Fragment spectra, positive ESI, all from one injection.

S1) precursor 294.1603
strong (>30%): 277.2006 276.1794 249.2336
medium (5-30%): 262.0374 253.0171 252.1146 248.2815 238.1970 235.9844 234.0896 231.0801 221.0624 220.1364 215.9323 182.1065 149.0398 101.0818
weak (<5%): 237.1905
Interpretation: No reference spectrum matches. Formula: undetermined. Losses from the precursor: C3H6 to 252.1146. Small ions: 101.0818 C3H9N4+. It comes off at 6.9 min.

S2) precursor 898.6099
strong (>30%): 291.2321 [C19H31O2+] 247.2057 [C17H27O+] 133.0861 [C6H13O3+]
medium (5-30%): 273.2216 [C19H29O+] 209.1172 [C12H17O3+] 193.1218 [C12H17O2+] 191.1062 [C12H15O2+] 177.1123 [C8H17O4+] 175.0966 [C8H15O4+] 165.0911 [C10H13O2+] 163.1122 [C11H15O+] 149.0963 [C10H13O+] 147.0806 [C10H11O+] 131.0701 [C6H11O3+] 121.0650 [C8H9O+] 117.0913 [C6H13O2+]
weak (<5%): 289.2525 [C20H33O+] 135.0809 [C9H11O+]
Interpretation: [M+NH4]+ of C45H84O16; a weak lead is CCCCCCCCCc1ccc(OCCOCCOCCOCCOCCOCCOCCOCCOCCOCCOCCOCCOCCOCCOCCO)cc1 or something close to it. Confidence 0.52. It comes off at 13.6 min.
Chance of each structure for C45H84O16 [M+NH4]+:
  CCCCCCCCCc1ccc(OCCOCCOCCOCCOCCOCCOCCOCCOCCOCCOCCOCCOCCOCCOCCO)cc1: 13%
  CCCCCC(C)(CC)c1ccc(OCCOCCOCCOCCOCCOCCOCCOCCOCCOCCOCCOCCOCCOCCOCCO)cc1: 4%
  other: 83%

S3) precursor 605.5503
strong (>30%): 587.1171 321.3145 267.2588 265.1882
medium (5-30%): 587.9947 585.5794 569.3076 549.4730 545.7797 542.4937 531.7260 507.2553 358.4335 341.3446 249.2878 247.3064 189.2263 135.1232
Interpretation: The ion is C39H73O4+. A better scan would help confirm this. It comes off at 7.3 min.

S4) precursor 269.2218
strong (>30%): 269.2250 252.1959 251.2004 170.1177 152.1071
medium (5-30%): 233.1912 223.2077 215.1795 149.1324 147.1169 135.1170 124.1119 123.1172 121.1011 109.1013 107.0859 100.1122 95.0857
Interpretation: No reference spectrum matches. Formula: undetermined. Losses from the precursor: NH3 to 252.1959. Small ions: 170.1177 C9H16NO2+, 152.1071 C9H14NO+, 149.1324 C11H17+, 135.1170 C10H15+, 124.1119 C8H14N+, 123.1172 C9H15+, 121.1011 C9H13+, 109.1013 C8H13+, 107.0859 C8H11+, 100.1122 C6H14N+, 95.0857 C7H11+. It comes off at 5.1 min.

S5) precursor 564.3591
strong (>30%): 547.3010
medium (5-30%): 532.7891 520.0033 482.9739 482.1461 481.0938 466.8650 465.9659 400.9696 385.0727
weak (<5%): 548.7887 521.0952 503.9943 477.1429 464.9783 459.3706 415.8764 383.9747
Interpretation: The ion is C24H54NO13+. A better scan would help confirm this. Much of the strong signal is not assigned to this ion. It comes off at 3.4 min.

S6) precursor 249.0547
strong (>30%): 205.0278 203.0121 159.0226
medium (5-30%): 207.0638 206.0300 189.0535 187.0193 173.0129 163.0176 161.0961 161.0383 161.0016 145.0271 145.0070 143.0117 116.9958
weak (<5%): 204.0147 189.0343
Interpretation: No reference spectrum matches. Formula candidates: C16H9O3+, score 0.71. It comes off at 1.2 min.

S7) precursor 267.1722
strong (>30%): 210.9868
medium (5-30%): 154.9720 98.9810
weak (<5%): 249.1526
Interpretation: Ion formula probably C12H28O4P+. Much of the strong signal is not assigned to this ion. It comes off at 12.0 min.

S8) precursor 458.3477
strong (>30%): 315.1801 [C16H27O6+ loss of C9H21N] 291.2320 247.2056 [C17H27O+] 209.1170 [C12H17O3+] 165.0910 [C10H13O2+] 133.0860 121.0649 [C8H9O+]
medium (5-30%): 441.3189 271.1543 [C14H23O5+ loss of C11H25NO] 227.1276 [C12H19O4+] 177.1123 147.0804 [C10H11O+]
weak (<5%): 412.2083 335.2578 184.0735 149.0963 [C10H13O+] 100.1120 93.0698
Interpretation: [M+NH4]+ of C25H44O6; a weak lead is CCCCCCC(C)(C)c1ccc(OCCOCCOCCOCCOCCO)cc1 or something close to it. Likely class: Benzene and substituted derivatives. Confidence 0.52. It comes off at 15.8 min.
Chance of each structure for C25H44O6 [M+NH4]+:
  CCCCCCC(C)(C)c1ccc(OCCOCCOCCOCCOCCO)cc1: 26%
  CCCCCCCCCc1ccc(OCCOCCOCCOCCOCCO)cc1: 11%
  CCCCCC(C)(CC)c1ccc(OCCOCCOCCOCCOCCO)cc1: 4%
  CCC(C)CCC(CC)c1ccc(OCCOCCOCCOCCOCCO)cc1: 4%
  other: 55%

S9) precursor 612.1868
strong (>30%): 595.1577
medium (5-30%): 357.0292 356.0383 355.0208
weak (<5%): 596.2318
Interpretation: Likely siloxane background ion. A better scan would help confirm this. Confidence 0.87. It comes off at 13.3 min.

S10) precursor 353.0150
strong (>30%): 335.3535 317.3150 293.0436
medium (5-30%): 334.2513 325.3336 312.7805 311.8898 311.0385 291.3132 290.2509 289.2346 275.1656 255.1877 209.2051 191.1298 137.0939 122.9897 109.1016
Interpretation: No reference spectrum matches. Formula: undetermined. Small ions: 109.1016 C8H13+. It comes off at 1.7 min.

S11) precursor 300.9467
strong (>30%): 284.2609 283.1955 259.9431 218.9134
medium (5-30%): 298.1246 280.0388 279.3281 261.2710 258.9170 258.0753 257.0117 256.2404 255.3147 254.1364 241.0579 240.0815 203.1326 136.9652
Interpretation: Ion formula probably C12H4Cl2FO4+. Much of the strong signal is not assigned to this ion. It comes off at 3.5 min.

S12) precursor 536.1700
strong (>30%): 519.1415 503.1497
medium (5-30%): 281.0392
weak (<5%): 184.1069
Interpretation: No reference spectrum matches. Formula candidates: C24H30N3O9S+, score 0.51; C21H28F2N3O11+, score 0.14. It comes off at 15.0 min.

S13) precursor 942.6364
strong (>30%): 291.2323 [C19H31O2+] 247.2055 [C17H27O+] 133.0861 [C6H13O3+]
medium (5-30%): 273.2232 191.1063 [C12H15O2+] 177.1117 [C8H17O4+] 165.0912 [C10H13O2+] 149.0959 [C10H13O+] 147.0798 [C10H11O+] 131.0702 [C6H11O3+] 121.0648 [C8H9O+] 117.0915 [C6H13O2+]
weak (<5%): 524.6620 481.2942 [C30H41O5+] 265.0977 221.1517 181.7850 175.0939
Interpretation: [M+NH4]+ of C47H88O17; a weak lead is CCCCCCCCCc1ccc(OCCOCCOCCOCCOCCOCCOCCOCCOCCOCCOCCOCCOCCOCCOCCOCCO)cc1 or something close to it. Confidence 0.51. It comes off at 13.5 min.
Chance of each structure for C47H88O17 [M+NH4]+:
  CCCCCCCCCc1ccc(OCCOCCOCCOCCOCCOCCOCCOCCOCCOCCOCCOCCOCCOCCOCCOCCO)cc1: 13%
  CCCCCC(C)(CC)c1ccc(OCCOCCOCCOCCOCCOCCOCCOCCOCCOCCOCCOCCOCCOCCOCCOCCO)cc1: 5%
  CCCCCCC(C)(C)c1ccc(OCCOCCOCCOCCOCCOCCOCCOCCOCCOCCOCCOCCOCCOCCOCCOCCO)cc1: 4%
  CCCC(C)(CC(C)C)c1ccc(OCCOCCOCCOCCOCCOCCOCCOCCOCCOCCOCCOCCOCCOCCOCCOCCO)cc1: 3%
  other: 75%

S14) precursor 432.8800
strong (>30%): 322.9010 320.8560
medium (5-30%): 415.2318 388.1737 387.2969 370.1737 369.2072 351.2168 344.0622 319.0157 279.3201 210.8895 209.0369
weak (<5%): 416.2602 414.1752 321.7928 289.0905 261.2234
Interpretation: Likely inorganic or metal-containing ion. A better scan would help confirm this. Confidence 0.76. It comes off at 0.2 min.

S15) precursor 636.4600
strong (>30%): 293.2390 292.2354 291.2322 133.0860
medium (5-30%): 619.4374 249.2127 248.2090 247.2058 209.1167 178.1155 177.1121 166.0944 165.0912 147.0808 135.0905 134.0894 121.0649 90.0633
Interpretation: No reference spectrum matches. Formula: undetermined. Small ions: 133.0860 C6H13O3+, 121.0649 C8H9O+. Possible markers: 133.0860 (polyethylene glycol unit). It comes off at 15.0 min.

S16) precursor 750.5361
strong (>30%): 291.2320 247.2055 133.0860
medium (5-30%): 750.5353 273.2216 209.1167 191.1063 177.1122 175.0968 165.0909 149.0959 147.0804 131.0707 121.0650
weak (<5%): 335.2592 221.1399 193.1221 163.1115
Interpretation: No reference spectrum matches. Formula candidates: C39H76NO12+, score 0.65. Under C39H76NO12+: fragments: 291.2320 C19H31O2+, 273.2216 C19H29O+, 247.2055 C17H27O+, 209.1167 C12H17O3+, 191.1063 C12H15O2+, 177.1122 C8H17O4+, 175.0968 C8H15O4+, 165.0909 C10H13O2+, 149.0959 C10H13O+, 147.0804 C10H11O+, 133.0860 C6H13O3+, 131.0707 C6H11O3+, 121.0650 C8H9O+. It comes off at 14.3 min.

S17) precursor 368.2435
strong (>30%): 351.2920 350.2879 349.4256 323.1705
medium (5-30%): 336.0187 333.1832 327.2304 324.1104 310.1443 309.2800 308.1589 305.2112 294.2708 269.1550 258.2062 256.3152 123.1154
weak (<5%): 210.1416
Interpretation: Ion formula probably C20H34NO5+. Much of the strong signal is not assigned to this ion. It comes off at 7.9 min.

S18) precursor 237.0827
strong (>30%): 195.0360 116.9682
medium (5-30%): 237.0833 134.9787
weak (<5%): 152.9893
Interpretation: Likely calcium adduct ion: CaC8H21O3S+. Confidence 0.93. It comes off at 11.1 min.

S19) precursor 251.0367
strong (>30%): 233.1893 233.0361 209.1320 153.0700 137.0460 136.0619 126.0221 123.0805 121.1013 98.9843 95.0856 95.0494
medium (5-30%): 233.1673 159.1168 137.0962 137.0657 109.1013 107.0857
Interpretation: Possibly a dimer of the ion at 126.0221. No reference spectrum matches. Formula: undetermined. Small ions: 137.0460 C5H5N4O+, 95.0494 C6H7O+. It comes off at 3.2 min.

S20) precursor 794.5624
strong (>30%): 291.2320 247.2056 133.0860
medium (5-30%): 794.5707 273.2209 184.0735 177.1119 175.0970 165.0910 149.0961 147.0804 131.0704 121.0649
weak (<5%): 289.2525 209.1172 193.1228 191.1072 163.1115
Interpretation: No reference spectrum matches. Formula: undetermined. Small ions: 133.0860 C6H13O3+, 131.0704 C6H11O3+, 121.0649 C8H9O+. Possible markers: 133.0860 (polyethylene glycol unit). It comes off at 14.3 min.

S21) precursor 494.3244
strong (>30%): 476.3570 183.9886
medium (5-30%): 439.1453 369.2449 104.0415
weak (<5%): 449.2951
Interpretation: Ion formula probably C24H49NO7P+. Much of the strong signal is not assigned to this ion. It comes off at 15.1 min.

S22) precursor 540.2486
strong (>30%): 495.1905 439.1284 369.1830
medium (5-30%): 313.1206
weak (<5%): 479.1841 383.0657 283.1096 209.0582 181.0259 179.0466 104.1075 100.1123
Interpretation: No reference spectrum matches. Formula candidates: C23H44NO9P2+, score 0.12. Losses from the precursor: C2H7N to 495.1905. It comes off at 15.3 min.

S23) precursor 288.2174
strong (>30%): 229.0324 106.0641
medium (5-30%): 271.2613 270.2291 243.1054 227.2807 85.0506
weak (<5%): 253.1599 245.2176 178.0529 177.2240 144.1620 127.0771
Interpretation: Ion formula probably C15H30NO4+. A better scan would help confirm this. Much of the strong signal is not assigned to this ion. It comes off at 4.4 min.

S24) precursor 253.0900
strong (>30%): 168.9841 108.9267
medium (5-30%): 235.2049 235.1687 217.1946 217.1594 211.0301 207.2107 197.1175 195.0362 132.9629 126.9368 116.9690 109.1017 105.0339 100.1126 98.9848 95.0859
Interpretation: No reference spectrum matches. Formula: undetermined. Small ions: 109.1017 C8H13+, 95.0859 C7H11+. It comes off at 13.3 min.

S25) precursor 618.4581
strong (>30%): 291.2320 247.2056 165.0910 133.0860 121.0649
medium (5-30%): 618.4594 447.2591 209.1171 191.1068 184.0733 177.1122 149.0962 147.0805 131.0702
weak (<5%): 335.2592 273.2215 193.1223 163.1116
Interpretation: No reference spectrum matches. Formula candidates: C33H64NO9+, score 0.55. If right, neutral C33H60O9, [M+NH4]+. Under C33H64NO9+: main product ions: 447.2591 C22H39O9+, 335.2592 C21H35O3+, 291.2320 C19H31O2+, 273.2215 C19H29O+, 247.2056 C17H27O+, 209.1171 C12H17O3+, 193.1223 C12H17O2+, 191.1068 C12H15O2+, 165.0910 C10H13O2+, 163.1116 C11H15O+, 149.0962 C10H13O+, 147.0805 C10H11O+, 131.0702 C6H11O3+, 121.0649 C8H9O+. It comes off at 14.9 min.

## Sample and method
Organism: Mus musculus
MS platform: LTQ Orbitrap Velos
Method: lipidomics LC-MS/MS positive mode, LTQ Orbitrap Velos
Material: lung
Time: 2 days
Study: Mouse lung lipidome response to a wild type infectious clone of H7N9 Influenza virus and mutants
